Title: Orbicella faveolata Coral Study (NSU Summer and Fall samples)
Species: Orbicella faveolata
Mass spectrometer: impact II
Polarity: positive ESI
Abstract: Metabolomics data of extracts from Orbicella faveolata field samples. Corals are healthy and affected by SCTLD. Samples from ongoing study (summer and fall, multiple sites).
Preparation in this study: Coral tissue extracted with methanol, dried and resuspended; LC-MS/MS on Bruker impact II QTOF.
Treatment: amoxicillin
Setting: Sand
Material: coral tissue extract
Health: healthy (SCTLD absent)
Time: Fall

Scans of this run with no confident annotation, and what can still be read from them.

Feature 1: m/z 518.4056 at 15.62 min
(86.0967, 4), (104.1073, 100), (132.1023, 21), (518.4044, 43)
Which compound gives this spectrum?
Tentatively LDGCC 18:0, CCCCCCCCCCCCCCCCCC(=O)OCC(O)COC(OCC[N+](C)(C)C)C(=O)[O-] or a related isomer (C28H55NO7, [M+H]+).
Structure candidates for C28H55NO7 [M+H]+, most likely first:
- LDGCC 18:0, CCCCCCCCCCCCCCCCCC(=O)OCC(O)COC(OCC[N+](C)(C)C)C(=O)[O-], p=61%
- none of these, p=39%
Fragment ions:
- m/z 518.4044 precursor
- m/z 132.1023 C6H14NO2+
- m/z 104.1073 C5H14NO+

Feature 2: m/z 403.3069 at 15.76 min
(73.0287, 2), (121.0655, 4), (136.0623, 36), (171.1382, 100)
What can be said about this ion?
Tentative formulas, best first: C23H39N4O2+ (score 0.35, explains 100%). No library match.

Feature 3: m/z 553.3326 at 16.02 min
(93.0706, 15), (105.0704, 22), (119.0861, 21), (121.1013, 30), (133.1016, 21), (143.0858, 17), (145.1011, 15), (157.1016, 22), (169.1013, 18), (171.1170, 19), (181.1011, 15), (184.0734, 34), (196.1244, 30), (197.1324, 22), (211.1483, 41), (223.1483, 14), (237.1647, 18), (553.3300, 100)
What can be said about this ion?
Fragments with one fitting formula: 171.1170 C13H15+, 169.1013 C13H13+, 157.1016 C12H13+, 145.1011 C11H13+, 143.0858 C11H11+, 133.1016 C10H13+, 121.1013 C9H13+, 119.0861 C9H11+, 105.0704 C8H9+, 93.0706 C7H9+. Tentative formulas, best first: C37H45O4+ (score 0.11, explains 100%). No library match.

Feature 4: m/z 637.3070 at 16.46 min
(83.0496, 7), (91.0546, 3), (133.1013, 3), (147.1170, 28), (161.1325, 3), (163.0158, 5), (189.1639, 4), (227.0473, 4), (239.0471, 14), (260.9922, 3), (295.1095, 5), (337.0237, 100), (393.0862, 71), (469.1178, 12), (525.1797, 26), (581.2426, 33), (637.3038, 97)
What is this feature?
[M+H]+ of C33H50O8P2; best candidate, uncertain: CC(C)(C)c1ccc(OP2(=O)OCC3(CO2)COP(=O)(Oc2ccc(C(C)(C)C)cc2C(C)(C)C)OC3)c(C(C)(C)C)c1.
Structure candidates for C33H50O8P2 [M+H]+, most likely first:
- CC(C)(C)c1ccc(OP2(=O)OCC3(CO2)COP(=O)(Oc2ccc(C(C)(C)C)cc2C(C)(C)C)OC3)c(C(C)(C)C)c1, p=63%
- none of these, p=37%
Fragment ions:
- m/z 637.3038 precursor
- m/z 581.2426 C29H43O8P2+ (C4H8 lost)
- m/z 525.1797 C25H35O8P2+ (C8H16 lost)
- m/z 469.1178 C21H27O8P2+ (C12H24 lost)
- m/z 393.0862 C15H23O8P2+
- m/z 337.0237 C11H15O8P2+
- m/z 295.1095 C15H20O4P+
- m/z 239.0471 C11H12O4P+
- m/z 189.1639 C14H21+
- m/z 163.0158 C5H8O4P+
- m/z 147.1170 C11H15+
- m/z 83.0496 C5H7O+

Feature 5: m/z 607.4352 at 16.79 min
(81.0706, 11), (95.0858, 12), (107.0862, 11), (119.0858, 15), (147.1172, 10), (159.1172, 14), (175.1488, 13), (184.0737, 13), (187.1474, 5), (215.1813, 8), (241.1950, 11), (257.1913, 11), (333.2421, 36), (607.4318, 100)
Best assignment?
Fragments with one fitting formula: 159.1172 C12H15+, 147.1172 C11H15+, 119.0858 C9H11+, 107.0862 C8H11+, 95.0858 C7H11+, 81.0706 C6H9+. Tentative formulas, best first: C39H59O5+ (score 0.41, explains 94%). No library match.

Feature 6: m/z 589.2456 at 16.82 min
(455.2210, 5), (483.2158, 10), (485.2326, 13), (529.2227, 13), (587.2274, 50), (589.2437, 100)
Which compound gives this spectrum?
Best ion formula, uncertain: C35H33N4O5+.

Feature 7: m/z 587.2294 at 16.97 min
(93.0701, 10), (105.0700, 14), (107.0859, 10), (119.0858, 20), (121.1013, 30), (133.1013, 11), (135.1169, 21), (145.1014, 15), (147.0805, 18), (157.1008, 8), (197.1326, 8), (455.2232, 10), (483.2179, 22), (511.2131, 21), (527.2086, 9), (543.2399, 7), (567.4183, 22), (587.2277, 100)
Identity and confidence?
Best ion formula, uncertain: C35H31N4O5+. This scan alone may not settle the call.
Structure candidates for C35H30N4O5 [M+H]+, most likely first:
- C=CC1=C(C)c2cc3[nH]c(c(C=CC(=O)O)c3C)c3c4nc(cc5[nH]c(cc1n2)c(C)c5C=C)C(C)=C4C(=O)C3C(=O)OC, p=23%
- none of these, p=77%
Fragment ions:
- m/z 587.2277 precursor
- m/z 543.2399 C34H31N4O3+ (CO2 lost)
- m/z 527.2086 C33H27N4O3+ (C2H4O2 lost)
- m/z 511.2131 C33H27N4O2+ (C2H4O3 lost)
- m/z 197.1326 C15H17+
- m/z 157.1008 C12H13+
- m/z 147.0805 C10H11O+
- m/z 145.1014 C11H13+
- m/z 135.1169 C10H15+
- m/z 133.1013 C10H13+
- m/z 121.1013 C9H13+
- m/z 119.0858 C9H11+
- m/z 107.0859 C8H11+
- m/z 105.0700 C8H9+
- m/z 93.0701 C7H9+

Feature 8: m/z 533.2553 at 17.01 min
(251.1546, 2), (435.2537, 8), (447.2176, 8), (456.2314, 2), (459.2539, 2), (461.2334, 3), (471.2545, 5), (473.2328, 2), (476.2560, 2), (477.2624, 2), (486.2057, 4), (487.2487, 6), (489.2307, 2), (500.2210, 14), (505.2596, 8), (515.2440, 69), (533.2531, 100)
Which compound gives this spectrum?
Ion C33H33N4O3+, likely [M+H]+ of C33H32N4O3; structure open. Likely class: Tetrapyrroles and derivatives.
Fragment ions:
- m/z 533.2531 precursor
- m/z 515.2440 C33H31N4O2+ (H2O lost)
- m/z 505.2596 C32H33N4O2+ (CO lost)
- m/z 500.2210 C32H28N4O2+•
- m/z 487.2487 C32H31N4O+ (CH2O2 lost)
- m/z 471.2545 C32H31N4+ (CH2O3 lost)
- m/z 461.2334 C30H29N4O+ (C3H4O2 lost)
- m/z 447.2176 C29H27N4O+ (C4H6O2 lost)
- m/z 435.2537 C29H31N4+ (C4H2O3 lost)

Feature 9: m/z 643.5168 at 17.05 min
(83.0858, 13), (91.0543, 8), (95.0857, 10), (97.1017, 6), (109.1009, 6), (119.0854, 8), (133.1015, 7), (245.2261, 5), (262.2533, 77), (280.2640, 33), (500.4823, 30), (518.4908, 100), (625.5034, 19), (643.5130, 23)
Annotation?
Ion C36H72N2O5P+, likely [M+H]+ of C36H71N2O5P; structure open.
Structure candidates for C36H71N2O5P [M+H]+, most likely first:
- CCCCCCCCCC=CCCC=CC(O)C(COP(=O)(O)CCN)NC(=O)CCCCCCCCCCCCCCC, p=57%
- none of these, p=43%
Fragment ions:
- m/z 643.5130 precursor
- m/z 625.5034 C36H70N2O4P+ (H2O lost)
- m/z 518.4908 C34H64NO2+ (C2H8NO3P lost)
- m/z 500.4823 C34H62NO+ (C2H10NO4P lost)
- m/z 280.2640 C18H34NO+
- m/z 262.2533 C18H32N+
- m/z 245.2261 C18H29+
- m/z 133.1015 C10H13+
- m/z 119.0854 C9H11+
- m/z 109.1009 C8H13+
- m/z 97.1017 C7H13+
- m/z 95.0857 C7H11+
- m/z 91.0543 C7H7+
- m/z 83.0858 C6H11+

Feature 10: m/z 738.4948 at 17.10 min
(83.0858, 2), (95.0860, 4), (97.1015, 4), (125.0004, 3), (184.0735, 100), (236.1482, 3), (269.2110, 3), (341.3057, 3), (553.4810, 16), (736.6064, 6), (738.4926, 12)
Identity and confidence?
Tentative formulas, best first: C44H68NO8+ (score 0.14, explains 83%). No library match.

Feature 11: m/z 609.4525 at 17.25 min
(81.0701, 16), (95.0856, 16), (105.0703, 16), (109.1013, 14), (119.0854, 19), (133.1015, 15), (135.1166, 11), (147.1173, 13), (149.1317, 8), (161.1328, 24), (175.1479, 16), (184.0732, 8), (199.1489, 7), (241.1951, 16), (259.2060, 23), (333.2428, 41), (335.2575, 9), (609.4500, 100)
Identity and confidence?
Best ion formula, uncertain: C39H61O5+.
Fragment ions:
- m/z 609.4500 precursor
- m/z 335.2575 C21H35O3+
- m/z 333.2428 C21H33O3+
- m/z 259.2060 C18H27O+
- m/z 241.1951 C18H25+
- m/z 199.1489 C15H19+
- m/z 184.0732 C9H12O4+•
- m/z 175.1479 C13H19+
- m/z 161.1328 C12H17+
- m/z 149.1317 C11H17+
- m/z 147.1173 C11H15+
- m/z 135.1166 C10H15+
- m/z 133.1015 C10H13+
- m/z 119.0854 C9H11+
- m/z 109.1013 C8H13+
- m/z 105.0703 C8H9+
- m/z 95.0856 C7H11+
- m/z 81.0701 C6H9+

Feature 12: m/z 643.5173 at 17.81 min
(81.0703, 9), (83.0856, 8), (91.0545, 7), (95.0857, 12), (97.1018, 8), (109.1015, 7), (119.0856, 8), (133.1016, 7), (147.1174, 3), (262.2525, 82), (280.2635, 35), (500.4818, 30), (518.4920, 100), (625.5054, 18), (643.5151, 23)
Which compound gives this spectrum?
Ion C36H72N2O5P+, likely [M+H]+ of C36H71N2O5P; structure open.
Structure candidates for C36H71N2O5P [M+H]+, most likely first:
- CCCCCCCCCC=CCCC=CC(O)C(COP(=O)(O)CCN)NC(=O)CCCCCCCCCCCCCCC, p=57%
- none of these, p=43%
Fragment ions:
- m/z 643.5151 precursor
- m/z 625.5054 C36H70N2O4P+ (H2O lost)
- m/z 518.4920 C34H64NO2+ (C2H8NO3P lost)
- m/z 500.4818 C34H62NO+ (C2H10NO4P lost)
- m/z 280.2635 C18H34NO+
- m/z 262.2525 C18H32N+
- m/z 133.1016 C10H13+
- m/z 119.0856 C9H11+
- m/z 109.1015 C8H13+
- m/z 97.1018 C7H13+
- m/z 95.0857 C7H11+
- m/z 91.0545 C7H7+
- m/z 83.0856 C6H11+
- m/z 81.0703 C6H9+

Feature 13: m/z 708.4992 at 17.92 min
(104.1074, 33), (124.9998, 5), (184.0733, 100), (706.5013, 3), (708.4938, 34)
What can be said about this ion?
Tentatively the lipid LPC 32:6 (C40H70NO7P, [M+H]+).
Fragment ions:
- m/z 708.4938 precursor
- m/z 184.0733 C5H15NO4P+
- m/z 124.9998 C2H6O4P+
- m/z 104.1074 C5H14NO+

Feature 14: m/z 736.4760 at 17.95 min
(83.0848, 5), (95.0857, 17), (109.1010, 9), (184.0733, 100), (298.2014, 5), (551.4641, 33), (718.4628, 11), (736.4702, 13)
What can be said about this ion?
Tentative formulas, best first: C37H71NO11P+ (score 0.62, explains 100%); C42H67NNaO8+ (score 0.11, explains 100%). Top candidate: [M+H]+ of C37H70NO11P. Assuming C37H71NO11P+: assigned ions: 718.4628 C37H69NO10P+, 551.4641 C34H63O5+, 298.2014 C16H28NO4+, 184.0733 C5H15NO4P+, 109.1010 C8H13+, 95.0857 C7H11+, 83.0848 C6H11+. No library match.

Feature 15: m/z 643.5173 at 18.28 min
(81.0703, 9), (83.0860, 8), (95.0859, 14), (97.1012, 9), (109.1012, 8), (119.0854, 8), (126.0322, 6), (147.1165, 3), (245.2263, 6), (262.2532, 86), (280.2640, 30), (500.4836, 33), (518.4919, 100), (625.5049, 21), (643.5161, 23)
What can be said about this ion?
Ion C36H72N2O5P+, likely [M+H]+ of C36H71N2O5P; structure open.
Structure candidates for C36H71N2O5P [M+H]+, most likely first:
- CCCCCCCCCC=CCCC=CC(O)C(COP(=O)(O)CCN)NC(=O)CCCCCCCCCCCCCCC, p=57%
- none of these, p=43%
Fragment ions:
- m/z 643.5161 precursor
- m/z 625.5049 C36H70N2O4P+ (H2O lost)
- m/z 518.4919 C34H64NO2+ (C2H8NO3P lost)
- m/z 500.4836 C34H62NO+ (C2H10NO4P lost)
- m/z 280.2640 C18H34NO+
- m/z 262.2532 C18H32N+
- m/z 245.2263 C18H29+
- m/z 126.0322 C2H9NO3P+
- m/z 119.0854 C9H11+
- m/z 109.1012 C8H13+
- m/z 97.1012 C7H13+
- m/z 95.0859 C7H11+
- m/z 83.0860 C6H11+
- m/z 81.0703 C6H9+

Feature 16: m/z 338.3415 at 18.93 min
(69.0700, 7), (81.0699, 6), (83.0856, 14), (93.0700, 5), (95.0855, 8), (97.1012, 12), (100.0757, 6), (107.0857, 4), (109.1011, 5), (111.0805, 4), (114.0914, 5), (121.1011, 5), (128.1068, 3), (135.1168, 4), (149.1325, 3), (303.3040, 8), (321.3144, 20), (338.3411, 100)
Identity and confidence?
Ion C22H44NO+, likely [M+H]+ of C22H43NO; structure open. Likely class: Fatty Acyls.
Fragment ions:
- m/z 338.3411 precursor
- m/z 321.3144 C22H41O+ (NH3 lost)
- m/z 303.3040 C22H39+ (H2O + NH3 lost)
- m/z 149.1325 C11H17+ (C11H27NO lost)
- m/z 135.1168 C10H15+
- m/z 128.1068 C7H14NO+
- m/z 121.1011 C9H13+
- m/z 114.0914 C6H12NO+
- m/z 111.0805 C7H11O+
- m/z 109.1011 C8H13+
- m/z 107.0857 C8H11+
- m/z 100.0757 C5H10NO+
- m/z 97.1012 C7H13+
- m/z 95.0855 C7H11+
- m/z 93.0700 C7H9+
- m/z 83.0856 C6H11+
- m/z 81.0699 C6H9+
- m/z 69.0700 C5H9+

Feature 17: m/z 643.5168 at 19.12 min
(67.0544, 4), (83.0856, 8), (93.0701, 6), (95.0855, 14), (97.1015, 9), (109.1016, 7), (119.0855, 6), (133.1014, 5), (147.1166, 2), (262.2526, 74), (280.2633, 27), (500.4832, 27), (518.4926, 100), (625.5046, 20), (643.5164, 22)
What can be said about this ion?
Ion C36H72N2O5P+, likely [M+H]+ of C36H71N2O5P; structure open.
Structure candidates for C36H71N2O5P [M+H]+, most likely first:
- CCCCCCCCCC=CCCC=CC(O)C(COP(=O)(O)CCN)NC(=O)CCCCCCCCCCCCCCC, p=57%
- none of these, p=43%
Fragment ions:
- m/z 643.5164 precursor
- m/z 625.5046 C36H70N2O4P+ (H2O lost)
- m/z 518.4926 C34H64NO2+ (C2H8NO3P lost)
- m/z 500.4832 C34H62NO+ (C2H10NO4P lost)
- m/z 280.2633 C18H34NO+
- m/z 262.2526 C18H32N+
- m/z 133.1014 C10H13+
- m/z 119.0855 C9H11+
- m/z 109.1016 C8H13+
- m/z 97.1015 C7H13+
- m/z 95.0855 C7H11+
- m/z 93.0701 C7H9+
- m/z 83.0856 C6H11+

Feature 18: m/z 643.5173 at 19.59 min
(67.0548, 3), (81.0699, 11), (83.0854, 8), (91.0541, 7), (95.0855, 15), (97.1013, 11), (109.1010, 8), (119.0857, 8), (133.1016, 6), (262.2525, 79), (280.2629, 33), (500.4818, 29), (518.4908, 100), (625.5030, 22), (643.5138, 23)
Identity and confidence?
Ion C36H72N2O5P+, likely [M+H]+ of C36H71N2O5P; structure open.
Structure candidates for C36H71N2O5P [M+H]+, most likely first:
- CCCCCCCCCC=CCCC=CC(O)C(COP(=O)(O)CCN)NC(=O)CCCCCCCCCCCCCCC, p=57%
- none of these, p=43%
Fragment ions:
- m/z 643.5138 precursor
- m/z 518.4908 C34H64NO2+ (C2H8NO3P lost)
- m/z 500.4818 C34H62NO+ (C2H10NO4P lost)
- m/z 280.2629 C18H34NO+
- m/z 262.2525 C18H32N+
- m/z 133.1016 C10H13+
- m/z 119.0857 C9H11+
- m/z 109.1010 C8H13+
- m/z 97.1013 C7H13+
- m/z 95.0855 C7H11+
- m/z 91.0541 C7H7+
- m/z 83.0854 C6H11+
- m/z 81.0699 C6H9+

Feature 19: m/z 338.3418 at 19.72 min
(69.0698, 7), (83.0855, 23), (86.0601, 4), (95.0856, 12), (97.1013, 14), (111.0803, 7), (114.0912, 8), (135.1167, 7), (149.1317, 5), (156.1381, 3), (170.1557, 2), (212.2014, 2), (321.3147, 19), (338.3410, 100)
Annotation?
Tentatively the lipid FA 22:1 amide (C22H43NO, [M+H]+).
Fragment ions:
- m/z 338.3410 precursor
- m/z 321.3147 C22H41O+ (NH3 lost)
- m/z 212.2014 C13H26NO+ (C9H18 lost)
- m/z 156.1381 C9H18NO+ (C13H26 lost)
- m/z 149.1317 C11H17+ (C11H27NO lost)
- m/z 135.1167 C10H15+
- m/z 114.0912 C6H12NO+
- m/z 111.0803 C7H11O+
- m/z 97.1013 C7H13+
- m/z 95.0856 C7H11+
- m/z 86.0601 C4H8NO+
- m/z 83.0855 C6H11+
- m/z 69.0698 C5H9+

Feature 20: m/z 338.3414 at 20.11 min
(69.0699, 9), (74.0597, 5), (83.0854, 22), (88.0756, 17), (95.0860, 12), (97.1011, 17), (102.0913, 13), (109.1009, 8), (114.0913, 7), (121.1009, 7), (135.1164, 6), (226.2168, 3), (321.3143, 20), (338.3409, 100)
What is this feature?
Tentatively the lipid FA 22:1 amide (C22H43NO, [M+H]+).
Fragment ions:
- m/z 338.3409 precursor
- m/z 321.3143 C22H41O+ (NH3 lost)
- m/z 226.2168 C14H28NO+ (C8H16 lost)
- m/z 135.1164 C10H15+
- m/z 121.1009 C9H13+
- m/z 114.0913 C6H12NO+
- m/z 109.1009 C8H13+
- m/z 102.0913 C5H12NO+
- m/z 97.1011 C7H13+
- m/z 95.0860 C7H11+
- m/z 88.0756 C4H10NO+
- m/z 83.0854 C6H11+
- m/z 74.0597 C3H8NO+
- m/z 69.0699 C5H9+

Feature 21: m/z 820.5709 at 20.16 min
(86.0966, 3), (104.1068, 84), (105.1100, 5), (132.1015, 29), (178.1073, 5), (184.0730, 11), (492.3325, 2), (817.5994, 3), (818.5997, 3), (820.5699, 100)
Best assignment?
Best ion formula, uncertain: C50H78NO8+.
Fragment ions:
- m/z 820.5699 precursor
- m/z 184.0730 C9H12O4+•
- m/z 178.1073 C7H16NO4+
- m/z 132.1015 C6H14NO2+
- m/z 104.1068 C5H14NO+

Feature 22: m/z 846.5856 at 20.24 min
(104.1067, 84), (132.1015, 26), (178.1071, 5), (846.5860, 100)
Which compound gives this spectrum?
Best ion formula, uncertain: C52H80NO8+.
Fragment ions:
- m/z 846.5860 precursor
- m/z 178.1071 C7H16NO4+
- m/z 132.1015 C6H14NO2+
- m/z 104.1067 C5H14NO+

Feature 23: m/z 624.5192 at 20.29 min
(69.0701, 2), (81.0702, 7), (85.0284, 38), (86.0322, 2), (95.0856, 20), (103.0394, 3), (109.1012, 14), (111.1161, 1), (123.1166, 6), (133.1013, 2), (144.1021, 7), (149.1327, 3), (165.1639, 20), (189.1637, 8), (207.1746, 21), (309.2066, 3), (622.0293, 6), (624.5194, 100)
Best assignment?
Tentative formulas, best first: C37H70NO6+ (score 0.76, explains 92%). Assuming C37H70NO6+: peaks explained: 309.2066 C18H29O4+, 207.1746 C14H23O+, 189.1637 C14H21+, 165.1639 C12H21+, 149.1327 C11H17+, 133.1013 C10H13+, 123.1166 C9H15+, 109.1012 C8H13+, 103.0394 C4H7O3+, 95.0856 C7H11+, 85.0284 C4H5O2+, 81.0702 C6H9+, 69.0701 C5H9+. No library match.

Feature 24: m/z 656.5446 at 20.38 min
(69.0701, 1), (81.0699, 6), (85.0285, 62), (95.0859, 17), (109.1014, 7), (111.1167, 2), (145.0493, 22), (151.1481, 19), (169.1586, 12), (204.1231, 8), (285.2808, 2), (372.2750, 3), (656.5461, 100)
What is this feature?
Fragments with one fitting formula: 151.1481 C11H19+, 109.1014 C8H13+, 95.0859 C7H11+, 85.0285 C4H5O2+, 81.0699 C6H9+. No formula scored well. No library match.

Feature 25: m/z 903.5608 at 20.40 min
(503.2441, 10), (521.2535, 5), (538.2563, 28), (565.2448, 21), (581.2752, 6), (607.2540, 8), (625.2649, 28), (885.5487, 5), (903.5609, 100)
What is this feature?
Tentatively C=Cc1c(C)c2cc3nc(c4c5nc(cc6[nH]c(cc1[nH]2)c(C)c6CC)C(C)=C5C(=O)OC4(O)C(=O)OC)C(CCC(=O)OCC=C(C)CCCC(C)CCCC(C)CCCC(C)C)C3C or a related isomer (C55H74N4O7, [M+H]+). Likely class: Tetrapyrroles and derivatives.
Structure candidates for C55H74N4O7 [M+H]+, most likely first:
- C=Cc1c(C)c2cc3nc(c4c5nc(cc6[nH]c(cc1[nH]2)c(C)c6CC)C(C)=C5C(=O)OC4(O)C(=O)OC)C(CCC(=O)OCC=C(C)CCCC(C)CCCC(C)CCCC(C)C)C3C, p=60%
- none of these, p=40%
Fragment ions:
- m/z 903.5609 precursor
- m/z 885.5487 C55H73N4O6+ (H2O lost)
- m/z 625.2649 C35H37N4O7+
- m/z 607.2540 C35H35N4O6+
- m/z 581.2752 C34H37N4O5+
- m/z 565.2448 C33H33N4O5+
